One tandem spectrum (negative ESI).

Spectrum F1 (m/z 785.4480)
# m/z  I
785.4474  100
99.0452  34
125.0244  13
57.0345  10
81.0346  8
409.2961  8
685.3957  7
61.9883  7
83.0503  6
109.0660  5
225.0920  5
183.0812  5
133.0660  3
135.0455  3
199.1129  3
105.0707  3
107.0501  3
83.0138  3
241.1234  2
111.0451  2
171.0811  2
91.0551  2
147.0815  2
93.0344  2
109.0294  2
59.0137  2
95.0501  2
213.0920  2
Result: Ion formula probably C44H65O12-. (p = 0.61). CE 27.5.
Annotated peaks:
  57.0345 C3H5O-
  59.0137 C2H3O2-
  81.0346 C5H5O-
  83.0138 C4H3O2-
  83.0503 C5H7O-
  91.0551 C7H7-
  93.0344 C6H5O-
  95.0501 C6H7O-
  99.0452 C5H7O2-
  105.0707 C8H9-
  107.0501 C7H7O-
  109.0294 C6H5O2-
  109.0660 C7H9O-
  111.0451 C6H7O2-
  125.0244 C6H5O3-
  133.0660 C9H9O-
  135.0455 C8H7O2-
  147.0815 C10H11O-
  171.0811 C12H11O-
  183.0812 C13H11O-
  199.1129 C14H15O-
  213.0920 C14H13O2-
  225.0920 C15H13O2-
  241.1234 C16H17O2-
  409.2961 C24H41O5-
  685.3957 C39H57O10- (C5H8O2 lost)
  785.4474 C44H65O12- (precursor)

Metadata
Study organism: Helianthus annuus
MS platform: Q Exactive
Data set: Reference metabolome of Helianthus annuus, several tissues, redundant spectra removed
